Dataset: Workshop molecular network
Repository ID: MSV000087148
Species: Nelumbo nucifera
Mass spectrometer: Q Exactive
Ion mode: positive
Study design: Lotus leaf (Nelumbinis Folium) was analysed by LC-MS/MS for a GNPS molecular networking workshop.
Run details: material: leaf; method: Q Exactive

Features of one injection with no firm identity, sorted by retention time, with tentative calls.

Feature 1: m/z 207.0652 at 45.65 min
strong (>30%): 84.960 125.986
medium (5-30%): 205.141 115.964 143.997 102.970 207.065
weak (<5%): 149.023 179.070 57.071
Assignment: Probably not a sample metabolite as such: calcium adduct ion, CaC5H15N2O4+.

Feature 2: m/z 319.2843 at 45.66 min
strong (>30%): 89.060 57.071 [C4H9+] 71.086 [C5H11+]
medium (5-30%): 219.174 60.045 255.126 85.102 [C6H13+] 81.070 [C6H9+] 208.133 93.070 [C7H9+] 121.101 [C9H13+] 69.070 [C5H9+] 95.086 [C7H11+] 133.101 [C10H13+] 135.117 [C10H15+] 107.086 [C8H11+] 197.012 109.101 [C8H13+] 84.960 215.927 123.117 [C9H15+] 255.876 133.086 231.995 273.137 213.079 91.055 [C7H7+] 274.097
Assignment: C18H39O4+; most likely C18H38O4 as [M+H]+. No structure assigned.

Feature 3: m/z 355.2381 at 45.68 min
strong (>30%): 219.174 [C15H23O+] 253.158 [C18H21O+]
medium (5-30%): 157.065 [C11H9O+] 333.173 315.163 220.178 81.070 [C6H9+] 119.049 [C8H7O+] 95.086 [C7H11+] 109.101 [C8H13+] 83.050 [C5H7O+] 67.055 [C5H7+] 254.162 107.086 [C8H11+] 121.101 [C9H13+] 123.117 [C9H15+] 83.086 [C6H11+] 234.185 [C15H24NO+] 137.071 [C7H9N2O+] 93.070 [C7H9+] 57.070 [C4H9+] 106.065 [C7H8N+] 159.080 [C11H11O+] 105.070 [C8H9+]
weak (<5%): 69.070 [C5H9+] 267.928 135.117 [C10H15+] 97.101 [C7H13+]
Assignment: Best ion formula, uncertain: C22H31N2O2+. This spectrum alone may not be enough to confirm it.
Possible structures for C22H30N2O2 [M+H]+ (probability): 17% 1-[(3,5-ditert-butyl-4-hydroxyphenyl)methyl]-3-phenylurea, CC(C)(C)c1cc(CNC(=O)Nc2ccccc2)cc(C(C)(C)C)c1O; 83% not listed

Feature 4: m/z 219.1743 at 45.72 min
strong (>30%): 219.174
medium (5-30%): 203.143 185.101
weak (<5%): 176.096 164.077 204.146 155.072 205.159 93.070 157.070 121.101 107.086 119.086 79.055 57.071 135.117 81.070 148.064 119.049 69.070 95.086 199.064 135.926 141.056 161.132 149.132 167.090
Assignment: Ion formula C15H23O+; adduct and structure open.

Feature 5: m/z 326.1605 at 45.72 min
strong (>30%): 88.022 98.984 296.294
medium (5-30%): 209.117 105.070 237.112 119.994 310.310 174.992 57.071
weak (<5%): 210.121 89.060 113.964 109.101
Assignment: C17H28NOS2+; most likely C17H27NOS2 as [M+H]+. No structure assigned. Some main peaks are unassigned, so the spectrum may be mixed.

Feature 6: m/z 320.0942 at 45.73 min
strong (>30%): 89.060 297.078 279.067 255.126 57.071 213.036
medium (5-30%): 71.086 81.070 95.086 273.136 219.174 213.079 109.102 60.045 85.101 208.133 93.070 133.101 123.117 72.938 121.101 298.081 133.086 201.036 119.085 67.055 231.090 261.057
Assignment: Small ions: 133.101 C10H13+, 133.086 C6H13O3+, 123.117 C9H15+, 121.101 C9H13+, 119.085 C9H11+, 109.102 C8H13+, 95.086 C7H11+, 93.070 C7H9+, 89.060 C4H9O2+, 85.101 C6H13+, 81.070 C6H9+, 67.055 C5H7+, 60.045 C2H6NO+. Often a marker: 89.060 (polyethylene glycol unit); isomers are possible. Formula: undetermined. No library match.

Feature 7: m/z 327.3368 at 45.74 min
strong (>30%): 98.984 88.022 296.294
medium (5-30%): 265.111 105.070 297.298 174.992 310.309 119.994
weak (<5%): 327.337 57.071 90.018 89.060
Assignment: Best ion formula, uncertain: C20H43N2O+. This spectrum alone may not be enough to confirm it. Some main peaks are unassigned, so the spectrum may be mixed.

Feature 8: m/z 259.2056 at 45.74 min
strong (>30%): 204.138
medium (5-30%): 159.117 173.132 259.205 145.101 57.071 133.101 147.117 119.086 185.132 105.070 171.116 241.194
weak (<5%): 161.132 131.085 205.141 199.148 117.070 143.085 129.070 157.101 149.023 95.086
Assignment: Ion formula C18H27O+; adduct and structure open. Some main peaks are unassigned, so the spectrum may be mixed.

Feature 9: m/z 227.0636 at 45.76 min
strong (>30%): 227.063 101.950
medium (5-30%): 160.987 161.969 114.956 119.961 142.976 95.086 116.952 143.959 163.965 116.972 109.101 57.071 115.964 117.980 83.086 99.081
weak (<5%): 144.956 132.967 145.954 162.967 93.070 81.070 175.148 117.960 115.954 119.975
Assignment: Formula: undetermined. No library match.

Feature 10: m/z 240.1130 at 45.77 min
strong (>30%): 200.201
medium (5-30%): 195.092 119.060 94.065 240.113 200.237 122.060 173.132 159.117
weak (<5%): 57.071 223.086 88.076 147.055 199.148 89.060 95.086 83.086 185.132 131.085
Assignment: Best ion formula, uncertain: C14H14N3O+. Some main peaks are unassigned, so the spectrum may be mixed.

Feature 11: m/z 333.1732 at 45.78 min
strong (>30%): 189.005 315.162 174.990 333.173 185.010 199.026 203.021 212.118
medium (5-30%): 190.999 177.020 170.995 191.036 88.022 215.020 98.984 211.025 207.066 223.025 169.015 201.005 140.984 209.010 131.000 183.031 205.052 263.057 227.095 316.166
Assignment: Probably not a sample metabolite as such: calcium adduct ion, CaC15H32NO2Cl+.

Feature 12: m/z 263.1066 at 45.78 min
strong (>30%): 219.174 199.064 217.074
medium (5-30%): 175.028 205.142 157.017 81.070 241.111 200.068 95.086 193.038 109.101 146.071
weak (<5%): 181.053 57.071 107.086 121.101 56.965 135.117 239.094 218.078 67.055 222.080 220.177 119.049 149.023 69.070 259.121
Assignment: Best ion formula, uncertain: C18H15O2+. This spectrum alone may not be enough to confirm it. Some main peaks are unassigned, so the spectrum may be mixed.

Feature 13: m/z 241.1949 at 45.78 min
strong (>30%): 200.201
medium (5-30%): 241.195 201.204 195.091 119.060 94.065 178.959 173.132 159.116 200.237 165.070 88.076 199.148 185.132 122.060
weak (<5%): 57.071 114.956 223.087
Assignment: Best ion formula, uncertain: C18H25+. This ion alone may not settle the call. Some main peaks are unassigned, so the spectrum may be mixed.

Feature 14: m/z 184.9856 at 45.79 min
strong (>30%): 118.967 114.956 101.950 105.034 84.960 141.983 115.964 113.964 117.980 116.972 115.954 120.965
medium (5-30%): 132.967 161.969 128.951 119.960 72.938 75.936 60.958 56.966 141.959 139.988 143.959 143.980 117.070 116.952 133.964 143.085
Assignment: Likely inorganic or metal-containing ion.

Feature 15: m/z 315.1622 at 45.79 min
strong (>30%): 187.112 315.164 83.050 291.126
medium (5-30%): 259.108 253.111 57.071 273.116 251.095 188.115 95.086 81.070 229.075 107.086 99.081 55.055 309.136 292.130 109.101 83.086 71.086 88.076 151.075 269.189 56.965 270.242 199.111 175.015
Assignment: Mass differences fit C3H6 to 273.116. Small ions: 109.101 C8H13+, 107.086 C8H11+, 99.081 C6H11O+, 95.086 C7H11+, 88.076 C4H10NO+, 83.086 C6H11+, 83.050 C5H7O+, 81.070 C6H9+, 71.086 C5H11+, 55.055 C4H7+. Formula: undetermined. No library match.

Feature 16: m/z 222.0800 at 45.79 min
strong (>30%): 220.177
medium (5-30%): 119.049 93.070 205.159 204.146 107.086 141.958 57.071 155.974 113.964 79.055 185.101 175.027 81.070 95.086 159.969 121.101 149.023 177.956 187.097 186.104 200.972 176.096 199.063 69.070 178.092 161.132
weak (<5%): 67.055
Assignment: Small ions: 107.086 C8H11+, 95.086 C7H11+, 93.070 C7H9+, 81.070 C6H9+, 79.055 C6H7+, 69.070 C5H9+. Formula: undetermined. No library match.

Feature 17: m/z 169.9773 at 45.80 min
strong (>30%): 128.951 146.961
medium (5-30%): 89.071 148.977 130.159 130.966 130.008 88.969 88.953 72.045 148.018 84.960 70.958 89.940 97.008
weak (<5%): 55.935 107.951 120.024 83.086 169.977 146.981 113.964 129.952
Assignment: Likely inorganic or metal-containing ion.

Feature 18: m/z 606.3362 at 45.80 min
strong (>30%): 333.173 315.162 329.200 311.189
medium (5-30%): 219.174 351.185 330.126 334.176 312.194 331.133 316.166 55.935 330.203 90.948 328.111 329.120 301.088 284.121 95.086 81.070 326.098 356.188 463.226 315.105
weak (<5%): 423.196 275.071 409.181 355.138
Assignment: Small ions: 95.086 C7H11+, 81.070 C6H9+. Formula: undetermined. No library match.

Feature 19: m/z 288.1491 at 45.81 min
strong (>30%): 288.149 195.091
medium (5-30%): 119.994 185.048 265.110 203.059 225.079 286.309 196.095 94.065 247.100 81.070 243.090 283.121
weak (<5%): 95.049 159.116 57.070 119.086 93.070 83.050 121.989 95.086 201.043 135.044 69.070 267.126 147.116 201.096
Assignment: [M+H]+ of C19H17N3; best candidate, uncertain: C.I. Basic Red 9, N=C1C=CC(=C(c2ccc(N)cc2)c2ccc(N)cc2)C=C1.
